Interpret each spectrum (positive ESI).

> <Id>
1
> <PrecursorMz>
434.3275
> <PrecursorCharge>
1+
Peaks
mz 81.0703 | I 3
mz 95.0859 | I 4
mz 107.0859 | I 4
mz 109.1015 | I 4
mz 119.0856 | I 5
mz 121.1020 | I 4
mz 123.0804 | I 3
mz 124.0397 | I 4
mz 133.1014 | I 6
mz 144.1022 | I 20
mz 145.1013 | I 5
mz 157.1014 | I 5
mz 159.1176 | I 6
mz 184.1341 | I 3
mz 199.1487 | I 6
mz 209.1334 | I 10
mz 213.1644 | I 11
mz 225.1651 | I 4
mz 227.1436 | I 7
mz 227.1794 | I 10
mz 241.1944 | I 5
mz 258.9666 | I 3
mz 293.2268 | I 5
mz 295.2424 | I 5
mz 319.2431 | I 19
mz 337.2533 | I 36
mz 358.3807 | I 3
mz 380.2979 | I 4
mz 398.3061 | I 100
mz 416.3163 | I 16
[M+H-H2O]+ of C26H45NO5; probably CC(CCC(=O)OCCN)C1CCC2C3C(O)CC4CC(O)CCC4(C)C3CC(O)C12C or a near isomer. Likely class: Steroids and steroid derivatives. Confidence 0.75. It comes off at 188 s.
Annotated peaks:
95.0859 C7H11+
109.1015 C8H13+
119.0856 C9H11+
121.1020 C9H13+
133.1014 C10H13+
144.1022 C7H14NO2+
145.1013 C11H13+
157.1014 C12H13+
159.1176 C12H15+
199.1487 C15H19+
209.1334 C16H17+
213.1644 C16H21+
225.1651 C17H21+
227.1436 C16H19O+
227.1794 C17H23+
319.2431 C24H31+ loss of C2H13NO4
337.2533 C24H33O+ loss of C2H11NO3
398.3061 C26H40NO2+ loss of 2 H2O
416.3163 C26H42NO3+ loss of H2O
Structure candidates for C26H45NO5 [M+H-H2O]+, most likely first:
0.39 CC(CCC(=O)OCCN)C1CCC2C3C(O)CC4CC(O)CCC4(C)C3CC(O)C12C
0.04 CC(CCC(=O)NCCO)C1CCC2C3C(O)CC4CC(O)CCC4(C)C3CC(O)C12C (in silico)
0.57 other

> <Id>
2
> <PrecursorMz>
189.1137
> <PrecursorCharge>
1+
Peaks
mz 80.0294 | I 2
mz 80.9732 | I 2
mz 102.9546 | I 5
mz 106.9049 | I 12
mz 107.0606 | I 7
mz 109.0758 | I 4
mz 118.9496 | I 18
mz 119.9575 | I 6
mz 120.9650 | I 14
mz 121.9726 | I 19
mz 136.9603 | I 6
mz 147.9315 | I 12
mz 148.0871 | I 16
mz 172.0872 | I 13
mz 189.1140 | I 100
Ion formula C10H13N4+; adduct and structure open. A better scan would help confirm this. It comes off at 503 s.

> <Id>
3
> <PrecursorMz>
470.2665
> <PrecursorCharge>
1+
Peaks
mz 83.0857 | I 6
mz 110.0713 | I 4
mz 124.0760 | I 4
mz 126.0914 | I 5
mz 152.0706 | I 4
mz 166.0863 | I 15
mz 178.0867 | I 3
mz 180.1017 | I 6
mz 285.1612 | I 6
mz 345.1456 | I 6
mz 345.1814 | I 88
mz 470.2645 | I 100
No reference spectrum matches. Candidate ion formulas, none certain: C26H36N3O5+ (86% of fragment height). By mass alone: 126.0914 C7H12NO+, 83.0857 C6H11+. It comes off at 162 s.

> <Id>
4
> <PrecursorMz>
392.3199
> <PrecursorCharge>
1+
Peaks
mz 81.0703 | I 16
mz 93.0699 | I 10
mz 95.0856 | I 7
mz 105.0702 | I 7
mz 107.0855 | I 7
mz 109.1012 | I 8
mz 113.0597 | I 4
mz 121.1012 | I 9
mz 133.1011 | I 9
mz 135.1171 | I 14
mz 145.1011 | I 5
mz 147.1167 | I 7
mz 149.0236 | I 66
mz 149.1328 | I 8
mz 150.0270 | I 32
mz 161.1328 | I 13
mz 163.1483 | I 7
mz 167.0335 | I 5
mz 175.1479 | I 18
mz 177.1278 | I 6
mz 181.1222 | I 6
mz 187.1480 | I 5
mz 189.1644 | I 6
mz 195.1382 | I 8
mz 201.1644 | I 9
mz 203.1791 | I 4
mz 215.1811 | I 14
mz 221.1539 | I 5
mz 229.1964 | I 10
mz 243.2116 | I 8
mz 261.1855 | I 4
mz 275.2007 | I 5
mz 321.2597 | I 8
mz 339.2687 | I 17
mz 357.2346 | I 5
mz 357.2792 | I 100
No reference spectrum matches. No confident formula. By mass alone: 163.1483 C12H19+, 161.1328 C12H17+, 149.1328 C11H17+, 147.1167 C11H15+, 145.1011 C11H13+, 135.1171 C10H15+, 133.1011 C10H13+, 121.1012 C9H13+, 109.1012 C8H13+, 107.0855 C8H11+, 105.0702 C8H9+, 95.0856 C7H11+, 93.0699 C7H9+, 81.0703 C6H9+. It comes off at 266 s.

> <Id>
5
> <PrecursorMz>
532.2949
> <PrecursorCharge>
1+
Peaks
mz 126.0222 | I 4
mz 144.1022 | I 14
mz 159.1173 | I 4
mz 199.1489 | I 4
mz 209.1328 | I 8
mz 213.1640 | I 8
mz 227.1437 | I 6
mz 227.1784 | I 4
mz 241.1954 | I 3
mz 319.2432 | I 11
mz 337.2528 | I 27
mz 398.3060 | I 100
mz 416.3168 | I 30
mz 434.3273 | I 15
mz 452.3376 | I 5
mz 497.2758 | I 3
Ion formula C26H46NO8S+; adduct and structure open. It comes off at 188 s.

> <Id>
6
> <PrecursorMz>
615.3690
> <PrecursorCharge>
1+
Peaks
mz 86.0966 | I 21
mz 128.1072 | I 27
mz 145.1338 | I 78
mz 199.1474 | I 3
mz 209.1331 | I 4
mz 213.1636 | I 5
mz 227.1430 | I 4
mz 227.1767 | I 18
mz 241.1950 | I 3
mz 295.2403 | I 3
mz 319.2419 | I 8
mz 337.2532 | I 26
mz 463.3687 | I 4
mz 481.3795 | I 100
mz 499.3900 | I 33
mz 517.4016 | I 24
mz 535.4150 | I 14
Ion C31H55N2O8S+, likely [M+H]+ of C31H54N2O8S; structure open. Likely class: Steroids and steroid derivatives. Confidence 0.91. It comes off at 205 s.
Annotated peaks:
86.0966 C5H12N+
128.1072 C7H14NO+
145.1338 C7H17N2O+
213.1636 C16H21+
227.1767 C12H23N2O2+
517.4016 C31H53N2O4+ loss of H2O4S
Structure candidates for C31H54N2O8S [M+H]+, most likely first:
0.14 CC(=O)NCCCCCNC(=O)CCC(C)C1CCC2C3C(O)CC4CC(OS(=O)(=O)O)CCC4(C)C3CC(O)C12C (in silico)
0.05 CC(=O)NCCCCCNC(=O)CCC(C)C1CCC2C3C(OS(=O)(=O)O)CC4CC(O)CCC4(C)C3CC(O)C12C (in silico)
0.81 other

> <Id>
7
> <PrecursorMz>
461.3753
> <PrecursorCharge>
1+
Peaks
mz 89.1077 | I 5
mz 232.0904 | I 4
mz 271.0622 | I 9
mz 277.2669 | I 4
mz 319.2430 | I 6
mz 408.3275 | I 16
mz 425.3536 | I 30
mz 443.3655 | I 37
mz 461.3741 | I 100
Ion C28H49N2O3+, likely [M+H]+ of C28H48N2O3; structure open. Likely class: Steroids and steroid derivatives. Confidence 0.83. It comes off at 178 s.
Annotated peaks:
89.1077 C4H13N2+
408.3275 C28H42NO+ loss of 2 H2O + NH3
425.3536 C28H45N2O+ loss of 2 H2O
443.3655 C28H47N2O2+ loss of H2O
461.3741 C28H49N2O3+ (precursor)
Structure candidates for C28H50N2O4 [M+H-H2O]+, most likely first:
0.16 Putrescine-CA, CC(CCC(=O)NCCCCN)C1CCC2C3C(O)CC4CC(O)CCC4(C)C3CC(O)C12C
0.84 other

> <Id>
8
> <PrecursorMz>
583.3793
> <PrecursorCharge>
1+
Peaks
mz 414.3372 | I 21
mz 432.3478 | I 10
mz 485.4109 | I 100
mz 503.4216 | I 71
Ion formula probably C31H55N2O6S+. Likely class: Steroids and steroid derivatives. Confidence 0.64. It comes off at 217 s.
Annotated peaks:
414.3372 C27H44NO2+ loss of C4H11NO4S
432.3478 C27H46NO3+ loss of C4H9NO3S
485.4109 C31H53N2O2+ loss of H2O4S
503.4216 C31H55N2O3+ loss of SO3

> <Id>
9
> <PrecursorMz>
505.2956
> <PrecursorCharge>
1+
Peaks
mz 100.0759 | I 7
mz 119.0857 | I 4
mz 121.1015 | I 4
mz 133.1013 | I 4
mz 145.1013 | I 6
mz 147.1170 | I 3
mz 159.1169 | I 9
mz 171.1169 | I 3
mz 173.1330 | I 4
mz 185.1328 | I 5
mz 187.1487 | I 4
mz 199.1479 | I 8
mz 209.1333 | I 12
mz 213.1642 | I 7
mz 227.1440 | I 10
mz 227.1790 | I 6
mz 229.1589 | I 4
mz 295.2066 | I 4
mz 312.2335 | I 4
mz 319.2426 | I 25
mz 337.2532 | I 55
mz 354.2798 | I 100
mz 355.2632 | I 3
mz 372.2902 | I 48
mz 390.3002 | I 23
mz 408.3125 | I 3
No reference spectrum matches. No confident formula. By mass alone: 159.1169 C12H15+, 145.1013 C11H13+, 100.0759 C5H10NO+. It comes off at 192 s.

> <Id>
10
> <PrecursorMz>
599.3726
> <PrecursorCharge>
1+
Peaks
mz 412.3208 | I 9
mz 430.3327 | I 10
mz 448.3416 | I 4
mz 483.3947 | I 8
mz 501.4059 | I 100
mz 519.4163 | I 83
Ion C31H55N2O7S+, likely [M+H]+ of C31H54N2O7S; structure open. Confidence 0.73. It comes off at 184 s.
Annotated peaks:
412.3208 C27H42NO2+ loss of C4H13NO5S
430.3327 C27H44NO3+ loss of C4H11NO4S
501.4059 C31H53N2O3+ loss of H2O4S
519.4163 C31H55N2O4+ loss of SO3

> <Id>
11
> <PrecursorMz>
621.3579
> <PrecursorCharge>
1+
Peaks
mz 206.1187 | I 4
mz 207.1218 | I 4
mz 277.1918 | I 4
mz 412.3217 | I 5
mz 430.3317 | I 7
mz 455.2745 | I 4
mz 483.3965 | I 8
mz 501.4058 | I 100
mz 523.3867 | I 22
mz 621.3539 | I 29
Ion formula probably C31H54N2NaO7S+. It comes off at 187 s.

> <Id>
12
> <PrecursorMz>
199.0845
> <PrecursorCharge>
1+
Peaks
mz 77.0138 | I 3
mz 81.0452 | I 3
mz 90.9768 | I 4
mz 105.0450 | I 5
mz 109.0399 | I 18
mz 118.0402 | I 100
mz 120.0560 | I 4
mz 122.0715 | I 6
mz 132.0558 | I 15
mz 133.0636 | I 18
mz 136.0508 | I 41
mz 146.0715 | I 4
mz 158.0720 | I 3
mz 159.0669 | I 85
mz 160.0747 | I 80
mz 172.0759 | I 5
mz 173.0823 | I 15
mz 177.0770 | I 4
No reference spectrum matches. No confident formula. By mass alone: 159.0669 C8H7N4+, 132.0558 C7H6N3+, 122.0715 C6H8N3+, 109.0399 C5H5N2O+. It comes off at 484 s.

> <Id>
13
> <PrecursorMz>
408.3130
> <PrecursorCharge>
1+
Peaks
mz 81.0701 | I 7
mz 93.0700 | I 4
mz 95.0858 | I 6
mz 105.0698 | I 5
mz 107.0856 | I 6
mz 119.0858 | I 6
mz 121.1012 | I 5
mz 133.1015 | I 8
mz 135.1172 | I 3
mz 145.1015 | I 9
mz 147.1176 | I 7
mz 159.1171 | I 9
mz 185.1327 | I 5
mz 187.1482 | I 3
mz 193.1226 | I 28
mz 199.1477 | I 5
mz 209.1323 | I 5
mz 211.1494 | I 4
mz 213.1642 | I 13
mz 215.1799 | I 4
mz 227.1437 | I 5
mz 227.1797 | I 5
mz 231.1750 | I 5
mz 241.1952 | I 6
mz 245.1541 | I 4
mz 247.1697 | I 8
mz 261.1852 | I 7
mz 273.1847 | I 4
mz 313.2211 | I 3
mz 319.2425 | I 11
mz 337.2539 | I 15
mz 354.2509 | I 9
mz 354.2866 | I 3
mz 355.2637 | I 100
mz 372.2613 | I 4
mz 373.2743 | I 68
Tentatively 7alpha-hydroxy-3-oxo-5beta-cholan-24-oate, CC(CCC(=O)O)C1CCC2C3C(O)CC4CC(=O)CCC4(C)C3CCC12C or a related isomer (C24H38O4, [M+NH4]+). Likely class: Steroids and steroid derivatives. Confidence 0.67. It comes off at 228 s.
Annotated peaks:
81.0701 C6H9+
93.0700 C7H9+
95.0858 C7H11+
105.0698 C8H9+
107.0856 C8H11+
119.0858 C9H11+
121.1012 C9H13+
133.1015 C10H13+
145.1015 C11H13+
147.1176 C11H15+
159.1171 C12H15+
185.1327 C14H17+
193.1226 C12H17O2+
199.1477 C15H19+
209.1323 C16H17+ loss of C8H25NO4
213.1642 C16H21+ loss of C8H21NO4
231.1750 C16H23O+ loss of C8H19NO3
247.1697 C16H23O2+ loss of C8H19NO2
261.1852 C17H25O2+ loss of C7H17NO2
319.2425 C24H31+ loss of H11NO4
337.2539 C24H33O+ loss of H9NO3
355.2637 C24H35O2+ loss of 2 H2O + NH3
373.2743 C24H37O3+ loss of H2O + NH3
Structure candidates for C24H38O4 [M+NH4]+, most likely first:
0.30 Apocholic acid, CC(CCC(=O)O)C1CCC2=C3CCC4CC(O)CCC4(C)C3CC(O)C21C
0.12 7alpha-hydroxy-3-oxo-5beta-cholan-24-oate, CC(CCC(=O)O)C1CCC2C3C(O)CC4CC(=O)CCC4(C)C3CCC12C
0.58 other

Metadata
Sample origin: Mus musculus
Instrument: Q Exactive
Preparation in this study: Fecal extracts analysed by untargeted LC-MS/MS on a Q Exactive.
Material: feces
Treatment: BSH inactive (BSH-)
Medium: normal chow diet
Data set: BSH diet mouse fecal QE
